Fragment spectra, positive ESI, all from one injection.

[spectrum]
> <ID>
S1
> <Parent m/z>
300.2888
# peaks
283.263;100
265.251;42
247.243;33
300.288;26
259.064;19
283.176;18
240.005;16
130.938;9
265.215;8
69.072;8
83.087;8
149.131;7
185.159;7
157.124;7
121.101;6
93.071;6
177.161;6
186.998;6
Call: Tentative composition C18H38NO2+. This ion alone may not settle the call. (p = 0.64). Retention 3.4 min.
Peak assignments: 121.101 C9H13+; 149.131 C11H17+; 247.243 C18H31+ (2 H2O + NH3 lost); 265.251 C18H33O+ (H2O + NH3 lost); 283.263 C18H35O2+ (NH3 lost); 300.288 C18H38NO2+ precursor

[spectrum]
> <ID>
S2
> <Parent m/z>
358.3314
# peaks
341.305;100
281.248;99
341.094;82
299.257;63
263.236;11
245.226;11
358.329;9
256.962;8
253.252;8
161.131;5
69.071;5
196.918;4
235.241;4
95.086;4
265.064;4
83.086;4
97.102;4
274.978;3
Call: Tentative composition C21H44NO3+. (p = 0.69). Retention 3.4 min.
Peak assignments: 245.226 C18H29+; 253.252 C17H33O+; 263.236 C18H31O+ (C3H13NO2 lost); 281.248 C18H33O2+ (C3H11NO lost); 299.257 C18H35O3+ (C3H9N lost); 341.305 C21H41O3+ (NH3 lost); 358.329 C21H44NO3+ precursor

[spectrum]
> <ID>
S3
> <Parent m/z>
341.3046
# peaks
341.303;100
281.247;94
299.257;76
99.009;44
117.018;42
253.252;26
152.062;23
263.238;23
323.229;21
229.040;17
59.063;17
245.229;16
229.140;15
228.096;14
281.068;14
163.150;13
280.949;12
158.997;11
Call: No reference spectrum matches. Formula: undetermined. Neutral losses: C3H6 to 299.257. Retention 3.5 min.

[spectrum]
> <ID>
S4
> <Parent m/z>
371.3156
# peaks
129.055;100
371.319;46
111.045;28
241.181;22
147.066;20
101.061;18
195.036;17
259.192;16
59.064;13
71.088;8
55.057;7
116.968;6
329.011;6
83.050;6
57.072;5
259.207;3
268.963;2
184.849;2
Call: Tentative composition C22H43O4+. This ion alone may not settle the call. (p = 0.86). Retention 3.5 min.
Peak assignments: 83.050 C5H7O+; 101.061 C5H9O2+; 129.055 C6H9O3+; 371.319 C22H43O4+ precursor

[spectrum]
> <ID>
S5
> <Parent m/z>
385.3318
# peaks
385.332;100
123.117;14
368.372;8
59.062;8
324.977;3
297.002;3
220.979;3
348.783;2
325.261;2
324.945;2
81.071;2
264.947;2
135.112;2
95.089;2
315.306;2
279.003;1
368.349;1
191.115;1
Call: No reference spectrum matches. Formula: undetermined. By mass alone: 135.112 C5H15N2O2+, 123.117 C9H15+. Retention 3.5 min.

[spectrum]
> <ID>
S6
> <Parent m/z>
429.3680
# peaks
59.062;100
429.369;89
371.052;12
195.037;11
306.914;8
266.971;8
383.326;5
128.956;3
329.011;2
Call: Ion formula C24H49N2O4+; adduct and structure open. This ion alone may not settle the call. Some main peaks are unassigned, so the spectrum may be mixed. Retention 3.5 min.

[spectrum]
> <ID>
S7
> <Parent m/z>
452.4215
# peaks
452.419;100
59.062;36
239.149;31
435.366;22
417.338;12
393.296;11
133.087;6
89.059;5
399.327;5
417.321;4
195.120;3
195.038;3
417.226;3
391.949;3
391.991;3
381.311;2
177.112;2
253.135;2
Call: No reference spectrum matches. Formula: undetermined. By mass alone: 133.087 C6H13O3+, 89.059 C4H9O2+. Commonly read as 133.087 (polyethylene glycol unit), though other structures fit. Retention 3.6 min.

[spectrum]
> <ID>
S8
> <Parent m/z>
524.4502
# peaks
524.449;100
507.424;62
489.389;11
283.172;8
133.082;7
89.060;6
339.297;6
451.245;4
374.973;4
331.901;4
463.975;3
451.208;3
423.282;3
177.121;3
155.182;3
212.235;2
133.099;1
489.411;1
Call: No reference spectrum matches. Formula: undetermined. Neutral losses: NH3 to 507.424. By mass alone: 89.060 C4H9O2+. Retention 3.6 min.

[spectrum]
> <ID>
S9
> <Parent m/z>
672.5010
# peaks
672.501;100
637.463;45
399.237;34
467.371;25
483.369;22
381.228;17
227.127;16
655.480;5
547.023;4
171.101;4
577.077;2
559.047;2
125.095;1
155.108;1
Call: Tentative composition C37H70NO9+. Retention 3.6 min.
Peak assignments: 171.101 C9H15O3+; 227.127 C12H19O4+; 399.237 C21H35O7+; 467.371 C28H51O5+; 483.369 C28H51O6+; 637.463 C37H65O8+ (H2O + NH3 lost); 655.480 C37H67O9+ (NH3 lost); 672.501 C37H70NO9+ precursor

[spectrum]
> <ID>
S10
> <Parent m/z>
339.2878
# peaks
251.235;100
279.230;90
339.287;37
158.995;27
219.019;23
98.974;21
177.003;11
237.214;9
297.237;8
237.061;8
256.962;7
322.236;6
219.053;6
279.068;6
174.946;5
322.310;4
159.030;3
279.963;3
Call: Tentative composition C21H39O3+. This spectrum alone may not be enough to confirm it. (p = 0.54). Retention 3.7 min.
Peak assignments: 251.235 C17H31O+ (C4H8O2 lost); 279.230 C18H31O2+ (C3H8O lost); 339.287 C21H39O3+ precursor

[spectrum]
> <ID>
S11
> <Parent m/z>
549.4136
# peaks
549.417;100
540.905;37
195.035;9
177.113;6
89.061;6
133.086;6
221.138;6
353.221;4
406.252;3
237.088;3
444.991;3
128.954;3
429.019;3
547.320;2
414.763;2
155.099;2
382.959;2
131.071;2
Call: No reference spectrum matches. Formula: undetermined. By mass alone: 133.086 C6H13O3+, 131.071 C6H11O3+. Commonly read as 133.086 (polyethylene glycol unit), though other structures fit. Retention 3.7 min.

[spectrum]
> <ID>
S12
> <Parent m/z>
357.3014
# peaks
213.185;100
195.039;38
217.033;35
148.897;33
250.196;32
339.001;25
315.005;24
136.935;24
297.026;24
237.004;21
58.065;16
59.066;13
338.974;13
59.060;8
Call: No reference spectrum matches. Formula: undetermined. By mass alone: 59.060 C2H7N2+, 58.065 C3H8N+. Retention 3.7 min.

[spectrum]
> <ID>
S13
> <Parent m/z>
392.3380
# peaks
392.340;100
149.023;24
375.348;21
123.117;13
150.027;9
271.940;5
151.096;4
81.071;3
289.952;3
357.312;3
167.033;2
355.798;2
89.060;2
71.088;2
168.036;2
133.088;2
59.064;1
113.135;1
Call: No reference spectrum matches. Formula: undetermined. By mass alone: 123.117 C9H15+, 89.060 C4H9O2+. Retention 3.8 min.

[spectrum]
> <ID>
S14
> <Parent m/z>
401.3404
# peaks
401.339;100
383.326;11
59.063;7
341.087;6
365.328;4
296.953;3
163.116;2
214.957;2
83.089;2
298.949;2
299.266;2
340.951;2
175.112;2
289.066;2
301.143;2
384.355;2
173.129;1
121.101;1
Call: Tentative composition C27H45O2+. Retention 3.8 min.

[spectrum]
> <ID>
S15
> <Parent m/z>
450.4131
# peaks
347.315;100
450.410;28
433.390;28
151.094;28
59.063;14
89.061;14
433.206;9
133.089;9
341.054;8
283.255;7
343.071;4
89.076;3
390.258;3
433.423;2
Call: Ion C25H56NO5+, likely [M+NH4]+ of C25H52O5; structure open. (p = 0.78). Retention 3.8 min.
Peak assignments: 347.315 C20H43O4+; 433.390 C25H53O5+ (NH3 lost); 450.410 C25H56NO5+ precursor

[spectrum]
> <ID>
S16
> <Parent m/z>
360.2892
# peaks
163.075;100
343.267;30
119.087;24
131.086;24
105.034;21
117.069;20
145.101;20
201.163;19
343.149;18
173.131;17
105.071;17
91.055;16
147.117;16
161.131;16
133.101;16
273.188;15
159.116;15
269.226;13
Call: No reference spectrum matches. Formula: undetermined. Neutral losses: C3H9NO2 to 269.226. By mass alone: 161.131 C12H17+, 159.116 C12H15+, 147.117 C11H15+, 145.101 C11H13+, 133.101 C10H13+, 131.086 C10H11+, 117.069 C9H9+. Retention 3.9 min.

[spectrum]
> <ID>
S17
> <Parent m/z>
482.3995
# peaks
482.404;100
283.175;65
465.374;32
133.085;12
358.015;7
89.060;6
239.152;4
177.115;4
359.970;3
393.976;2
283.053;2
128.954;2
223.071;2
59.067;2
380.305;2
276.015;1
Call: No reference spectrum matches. Formula: undetermined. Neutral losses: NH3 to 465.374. By mass alone: 89.060 C4H9O2+. Retention 4.4 min.

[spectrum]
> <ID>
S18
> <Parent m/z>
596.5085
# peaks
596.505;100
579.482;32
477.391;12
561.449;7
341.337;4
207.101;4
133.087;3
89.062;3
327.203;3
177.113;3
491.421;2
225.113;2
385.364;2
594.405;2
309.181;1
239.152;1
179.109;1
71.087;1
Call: [M+NH4]+ of C32H66O8; a weak lead is CCCCCCCCCCCCCCCCCCOCCOCCOCCOCCOCCOCCOCCO or something close to it. (p = 0.52). Retention 4.4 min.
Ranked candidates for C32H66O8 [M+NH4]+: CCCCCCCCCCCCCCCCCCOCCOCCOCCOCCOCCOCCOCCO 52%; none of these 48%
Peak assignments: 207.101 C12H15O3+; 225.113 C12H17O4+; 327.203 C14H31O8+; 579.482 C32H67O8+ (NH3 lost); 596.505 C32H70NO8+ precursor

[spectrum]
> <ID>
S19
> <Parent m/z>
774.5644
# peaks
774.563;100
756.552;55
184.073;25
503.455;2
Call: Likely the lipid PC 34:2;O (C42H80NO9P, [M+H]+). (p = 0.75). Retention 4.4 min.
Peak assignments: 184.073 C5H15NO4P+; 756.552 C42H79NO8P+ (H2O lost); 774.563 C42H81NO9P+ precursor

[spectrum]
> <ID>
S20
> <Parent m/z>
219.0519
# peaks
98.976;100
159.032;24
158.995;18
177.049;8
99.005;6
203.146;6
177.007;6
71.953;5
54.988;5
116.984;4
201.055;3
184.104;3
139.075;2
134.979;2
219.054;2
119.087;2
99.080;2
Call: Reads as metal adduct ion. (p = 0.60). Retention 4.4 min.

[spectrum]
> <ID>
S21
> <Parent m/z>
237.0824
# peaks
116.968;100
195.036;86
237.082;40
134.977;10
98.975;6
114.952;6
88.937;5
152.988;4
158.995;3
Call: Probably not a sample metabolite as such: calcium adduct ion, CaC8H21O3S+. (p = 0.93). Retention 4.4 min.

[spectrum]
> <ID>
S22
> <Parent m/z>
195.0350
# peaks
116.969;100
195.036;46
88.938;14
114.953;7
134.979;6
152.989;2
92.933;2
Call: Reads as inorganic or metal-containing ion. (p = 0.80). Retention 4.5 min.

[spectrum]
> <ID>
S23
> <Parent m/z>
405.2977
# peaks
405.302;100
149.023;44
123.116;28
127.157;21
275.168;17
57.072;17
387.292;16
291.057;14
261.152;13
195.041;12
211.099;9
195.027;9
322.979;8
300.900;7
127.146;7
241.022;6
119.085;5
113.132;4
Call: Tentative composition C25H41O4+. Retention 4.5 min.

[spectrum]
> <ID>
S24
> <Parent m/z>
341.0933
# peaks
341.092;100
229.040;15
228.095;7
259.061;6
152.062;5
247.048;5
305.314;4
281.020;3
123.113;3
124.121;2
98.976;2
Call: Tentative composition C19H18O4P+. Retention 4.5 min.

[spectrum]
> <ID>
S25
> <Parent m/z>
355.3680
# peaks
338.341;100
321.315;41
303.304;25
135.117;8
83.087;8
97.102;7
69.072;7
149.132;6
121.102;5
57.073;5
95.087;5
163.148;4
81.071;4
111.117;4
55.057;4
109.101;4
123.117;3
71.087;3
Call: Tentative composition C22H47N2O+. (p = 0.81). Retention 4.5 min.
Peak assignments: 97.102 C7H13+; 121.102 C9H13+; 135.117 C10H15+; 149.132 C11H17+; 163.148 C12H19+; 338.341 C22H44NO+ (NH3 lost)

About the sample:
Organism: Mus musculus
Health: control
Genotype: db/m control
Material: Retina
Method: positive ion mode
Study: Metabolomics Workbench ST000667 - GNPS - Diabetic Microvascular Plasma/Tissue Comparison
